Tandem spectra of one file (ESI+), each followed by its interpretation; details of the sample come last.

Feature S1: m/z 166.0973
166.0971|100[C8H12N3O+ (precursor)] 149.0766|7 148.0862|9[C8H10N3+ loss of H2O] 126.0695|4 125.0756|5 124.0870|84[C6H10N3+ loss of C2H2O] 107.0636|6 84.0421|12
C8H12N3O+; most likely C8H11N3O as [M+H]+. No structure assigned. Likely class: Organonitrogen compounds. This scan alone may not settle the call. RT 8.2 min.
Structure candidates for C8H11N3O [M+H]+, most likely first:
- N-(2,5-dimethylpyrimidin-4-yl)acetamide, CC(=O)Nc1nc(C)ncc1C (in silico) (0.06)
- N-(2,6-dimethylpyrimidin-4-yl)acetamide, CC(=O)Nc1cc(C)nc(C)n1 (in silico) (0.05)
- N-(4,6-dimethylpyrimidin-2-yl)acetamide, CC(=O)Nc1nc(C)cc(C)n1 (0.05)
- other (0.84)

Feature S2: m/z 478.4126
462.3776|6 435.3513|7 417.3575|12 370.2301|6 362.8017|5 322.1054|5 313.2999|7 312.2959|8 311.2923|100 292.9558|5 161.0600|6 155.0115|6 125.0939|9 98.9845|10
Ion formula probably C26H56NO6+. This scan alone may not settle the call. Much of the strong signal is not assigned to this ion. RT 8.2 min.

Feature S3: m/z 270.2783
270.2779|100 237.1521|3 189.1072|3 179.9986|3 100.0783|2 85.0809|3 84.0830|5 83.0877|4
The ion is C17H36NO+. This scan alone may not settle the call. RT 8.2 min.

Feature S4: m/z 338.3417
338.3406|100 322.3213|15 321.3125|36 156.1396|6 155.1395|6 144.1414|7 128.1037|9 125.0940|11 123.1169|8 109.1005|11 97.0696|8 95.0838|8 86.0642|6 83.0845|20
Tentatively the lipid FA 22:1 amide (C22H43NO, [M+H]+). RT 8.4 min.

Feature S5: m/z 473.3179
473.3146|48[C29H46O3P+ (precursor)] 471.3342|7 418.2598|13 417.2552|37[C25H38O3P+ loss of C4H8] 362.1922|12 361.1915|100[C21H30O3P+] 361.1353|6 306.1344|9 305.1316|47 250.0803|4 249.0668|44[C13H14O3P+] 173.0296|6 155.0216|4 98.9812|9
C29H46O3P+; most likely C29H45O3P as [M+H]+. No structure assigned. Likely class: Benzene and substituted derivatives. This scan alone may not settle the call. RT 8.4 min.
Structure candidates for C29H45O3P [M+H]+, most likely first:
- bis(2,4-ditert-butylphenyl) methyl phosphite, COP(Oc1ccc(C(C)(C)C)cc1C(C)(C)C)Oc1ccc(C(C)(C)C)cc1C(C)(C)C (0.24)
- CC(C)(C)c1ccc(OP(C)(=O)Oc2ccc(C(C)(C)C)cc2C(C)(C)C)c(C(C)(C)C)c1 (0.07)
- Cc1cc(C(C)(C)C)c(OP(O)Oc2ccc(C(C)(C)C)cc2C(C)(C)C)c(C(C)(C)C)c1 (0.03)
- other (0.66)

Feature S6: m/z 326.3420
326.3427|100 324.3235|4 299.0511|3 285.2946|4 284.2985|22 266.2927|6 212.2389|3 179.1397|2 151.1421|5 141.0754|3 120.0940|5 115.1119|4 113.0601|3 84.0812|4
The ion is C21H44NO+. This scan alone may not settle the call. RT 8.4 min.

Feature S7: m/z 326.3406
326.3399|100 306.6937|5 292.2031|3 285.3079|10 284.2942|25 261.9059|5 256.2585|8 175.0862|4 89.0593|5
Ion formula probably C21H44NO+. RT 8.5 min.

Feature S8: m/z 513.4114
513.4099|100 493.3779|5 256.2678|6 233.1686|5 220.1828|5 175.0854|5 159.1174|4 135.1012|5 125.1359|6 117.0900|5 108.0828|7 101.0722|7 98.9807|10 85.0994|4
The ion is C28H58NaO6+. Another ion of the same compound would help confirm this. RT 8.5 min.

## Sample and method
Sample origin: Homo sapiens
MS platform: maXis
Study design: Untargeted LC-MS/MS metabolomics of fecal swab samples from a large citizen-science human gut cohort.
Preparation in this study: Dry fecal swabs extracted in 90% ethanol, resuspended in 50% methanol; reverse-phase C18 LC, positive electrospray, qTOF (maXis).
This injection: material: feces; clinical group: unhealthy (not otherwise specified); extract: 90% ethanol, resuspended in 50% methanol
Study: AmericanGut3K dataset
